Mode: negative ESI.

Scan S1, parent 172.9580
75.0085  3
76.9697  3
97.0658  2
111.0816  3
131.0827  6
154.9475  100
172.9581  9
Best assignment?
Likely inorganic or metal-containing ion. Estimated probability 0.80. tR 25.5 min.

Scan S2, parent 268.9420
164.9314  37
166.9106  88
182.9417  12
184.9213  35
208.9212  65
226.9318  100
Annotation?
Likely inorganic or metal-containing ion. Estimated probability 0.80. tR 25.5 min.

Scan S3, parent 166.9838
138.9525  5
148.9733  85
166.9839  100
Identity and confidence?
Likely inorganic or metal-containing ion. Estimated probability 0.65. tR 25.5 min.

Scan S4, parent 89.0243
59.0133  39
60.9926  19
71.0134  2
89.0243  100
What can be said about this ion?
Likely formula C3H6O3 ([M-H]-, ion C3H5O3-). Estimated probability 0.89. tR 25.6 min.
Peak formulas, by exact mass: 59.0133 C2H3O2-; 60.9926 CHO3-; 71.0134 C3H3O2-; 89.0243 precursor
Possible structures for C3H6O3 [M-H]- (probability): 3-hydroxypropionic acid, O=C(O)CCO (49%); Dihydroxyacetone, O=C(CO)CO (14%); oxetane-2,2-diol, OC1(O)CCO1 (3%); something else (34%)

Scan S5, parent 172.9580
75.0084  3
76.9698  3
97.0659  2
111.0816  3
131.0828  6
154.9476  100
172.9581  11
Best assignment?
Likely inorganic or metal-containing ion. Estimated probability 0.80. tR 25.6 min.

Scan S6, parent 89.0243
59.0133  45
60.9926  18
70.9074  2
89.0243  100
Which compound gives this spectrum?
Likely formula C3H6O3 ([M-H]-, ion C3H5O3-). Estimated probability 0.73. tR 25.7 min.
Peak formulas, by exact mass: 59.0133 C2H3O2-; 60.9926 CHO3-; 89.0243 precursor
Possible structures for C3H6O3 [M-H]- (probability): 3-hydroxypropionic acid, O=C(O)CCO (14%); oxetane-2,2-diol, OC1(O)CCO1 (9%); Methoxyacetic acid, COCC(=O)O (8%); 2-methyloxirane-2,3-diol, CC1(O)OC1O (5%); 3-(hydroxymethyl)oxiran-2-ol, OCC1OC1O (5%); something else (59%)

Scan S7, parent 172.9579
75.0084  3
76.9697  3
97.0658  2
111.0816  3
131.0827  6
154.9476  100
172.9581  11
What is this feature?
Likely inorganic or metal-containing ion. Estimated probability 0.80. tR 25.7 min.

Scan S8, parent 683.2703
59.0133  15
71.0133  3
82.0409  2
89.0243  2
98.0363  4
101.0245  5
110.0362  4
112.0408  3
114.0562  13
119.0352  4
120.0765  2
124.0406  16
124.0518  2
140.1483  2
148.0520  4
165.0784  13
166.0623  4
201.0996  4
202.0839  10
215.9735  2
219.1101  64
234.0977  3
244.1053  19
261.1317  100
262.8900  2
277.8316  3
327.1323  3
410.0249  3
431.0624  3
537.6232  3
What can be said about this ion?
Small ions: 124.0406 C6H6NO2-, 114.0562 C5H8NO2-. Formula: undetermined. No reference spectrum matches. tR 25.7 min.

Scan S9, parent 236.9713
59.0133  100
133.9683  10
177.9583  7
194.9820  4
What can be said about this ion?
Small ions: 59.0133 C2H3O2-. Formula candidates: C6H5O8S- (84% of fragment height). The first would be C6H6O8S as [M-H]-. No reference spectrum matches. tR 25.8 min.

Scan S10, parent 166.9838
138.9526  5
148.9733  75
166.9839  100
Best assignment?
Likely inorganic or metal-containing ion. Estimated probability 0.65. tR 25.8 min.

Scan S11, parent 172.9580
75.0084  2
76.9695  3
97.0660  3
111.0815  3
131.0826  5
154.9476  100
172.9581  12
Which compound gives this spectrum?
Likely inorganic or metal-containing ion. Estimated probability 0.80. tR 25.8 min.

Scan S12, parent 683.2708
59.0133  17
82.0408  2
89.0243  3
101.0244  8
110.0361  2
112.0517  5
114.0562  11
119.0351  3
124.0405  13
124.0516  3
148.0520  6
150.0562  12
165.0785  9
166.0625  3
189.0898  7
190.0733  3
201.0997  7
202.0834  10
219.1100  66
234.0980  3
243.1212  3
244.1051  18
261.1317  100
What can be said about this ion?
Small ions: 124.0405 C6H6NO2-, 114.0562 C5H8NO2-, 112.0517 C4H6N3O-, 101.0244 C4H5O3-. Formula: undetermined. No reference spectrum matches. tR 25.8 min.

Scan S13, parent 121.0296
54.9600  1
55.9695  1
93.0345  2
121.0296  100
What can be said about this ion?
Likely formula C7H6O2 ([M-H]-, ion C7H5O2-). tR 25.9 min.

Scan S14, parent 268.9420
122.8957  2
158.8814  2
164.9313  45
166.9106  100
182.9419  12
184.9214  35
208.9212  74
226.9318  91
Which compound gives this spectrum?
Likely inorganic or metal-containing ion. Estimated probability 0.80. tR 25.9 min.

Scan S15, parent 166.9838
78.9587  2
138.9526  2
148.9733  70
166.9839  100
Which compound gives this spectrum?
Probably not a sample metabolite as such: iron adduct ion, FeC3H11O2S-. This scan alone may not settle the call. Estimated probability 0.80. tR 25.9 min.

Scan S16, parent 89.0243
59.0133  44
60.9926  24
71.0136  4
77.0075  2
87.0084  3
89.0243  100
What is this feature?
Likely formula C3H6O3 ([M-H]-, ion C3H5O3-). Estimated probability 0.89. tR 26.0 min.
Peak formulas, by exact mass: 59.0133 C2H3O2-; 60.9926 CHO3-; 71.0136 C3H3O2-; 89.0243 precursor
Possible structures for C3H6O3 [M-H]- (probability): 3-hydroxypropionic acid, O=C(O)CCO (49%); Dihydroxyacetone, O=C(CO)CO (14%); oxetane-2,2-diol, OC1(O)CCO1 (3%); something else (34%)

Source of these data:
Organism: Mus musculus
MS platform: Thermo Exactive Plus Orbitrap
Treatment: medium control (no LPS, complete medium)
Material: bone marrow-derived macrophages
Genotype: wild type
Time: 9 h
Method: HILIC, negative mode
Sample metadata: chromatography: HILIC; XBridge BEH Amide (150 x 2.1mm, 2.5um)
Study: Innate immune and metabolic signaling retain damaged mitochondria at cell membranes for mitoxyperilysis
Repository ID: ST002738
